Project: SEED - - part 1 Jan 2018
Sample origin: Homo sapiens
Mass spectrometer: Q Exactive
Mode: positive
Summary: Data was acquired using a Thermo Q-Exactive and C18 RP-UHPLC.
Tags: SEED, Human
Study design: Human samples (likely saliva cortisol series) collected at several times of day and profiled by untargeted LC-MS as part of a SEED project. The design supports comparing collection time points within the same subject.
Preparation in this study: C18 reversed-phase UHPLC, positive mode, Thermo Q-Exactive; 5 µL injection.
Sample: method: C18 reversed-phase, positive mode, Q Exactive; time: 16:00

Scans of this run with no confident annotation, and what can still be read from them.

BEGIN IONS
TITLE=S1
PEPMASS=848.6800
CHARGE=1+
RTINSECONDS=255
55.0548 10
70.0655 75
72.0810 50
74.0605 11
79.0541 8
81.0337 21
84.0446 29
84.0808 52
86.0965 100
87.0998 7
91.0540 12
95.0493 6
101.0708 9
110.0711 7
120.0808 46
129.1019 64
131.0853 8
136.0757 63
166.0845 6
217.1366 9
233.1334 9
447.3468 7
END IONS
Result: Fragments with one fitting formula: 136.0757 C8H10NO+, 131.0853 C10H11+, 129.1019 C6H13N2O+, 120.0808 C8H10N+, 110.0711 C5H8N3+, 101.0708 C4H9N2O+, 95.0493 C6H7O+, 91.0540 C7H7+, 86.0965 C5H12N+, 84.0808 C5H10N+, 84.0446 C4H6NO+, 81.0337 C5H5O+, 79.0541 C6H7+, 74.0605 C3H8NO+, 72.0810 C4H10N+, 70.0655 C4H8N+, 55.0548 C4H7+.

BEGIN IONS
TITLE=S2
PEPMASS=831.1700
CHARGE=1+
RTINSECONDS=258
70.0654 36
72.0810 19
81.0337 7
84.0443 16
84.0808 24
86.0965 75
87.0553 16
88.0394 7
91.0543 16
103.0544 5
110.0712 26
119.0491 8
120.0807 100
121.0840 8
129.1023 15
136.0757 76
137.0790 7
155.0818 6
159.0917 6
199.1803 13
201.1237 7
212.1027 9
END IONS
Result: Fragments with one fitting formula: 159.0917 C10H11N2+, 155.0818 C7H11N2O2+, 136.0757 C8H10NO+, 129.1023 C6H13N2O+, 120.0807 C8H10N+, 110.0712 C5H8N3+, 91.0543 C7H7+, 88.0394 C3H6NO2+, 87.0553 C3H7N2O+, 86.0965 C5H12N+, 84.0808 C5H10N+, 84.0443 C4H6NO+, 81.0337 C5H5O+, 72.0810 C4H10N+, 70.0654 C4H8N+.

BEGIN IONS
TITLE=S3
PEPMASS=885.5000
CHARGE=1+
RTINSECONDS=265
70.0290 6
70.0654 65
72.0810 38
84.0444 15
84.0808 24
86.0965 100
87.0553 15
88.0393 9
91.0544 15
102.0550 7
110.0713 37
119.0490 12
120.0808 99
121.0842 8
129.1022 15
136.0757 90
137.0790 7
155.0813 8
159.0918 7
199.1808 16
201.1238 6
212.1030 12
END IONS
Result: Fragments with one fitting formula: 159.0918 C10H11N2+, 155.0813 C7H11N2O2+, 136.0757 C8H10NO+, 129.1022 C6H13N2O+, 120.0808 C8H10N+, 110.0713 C5H8N3+, 102.0550 C4H8NO2+, 91.0544 C7H7+, 88.0393 C3H6NO2+, 87.0553 C3H7N2O+, 86.0965 C5H12N+, 84.0808 C5H10N+, 84.0444 C4H6NO+, 72.0810 C4H10N+, 70.0654 C4H8N+, 70.0290 C3H4NO+.
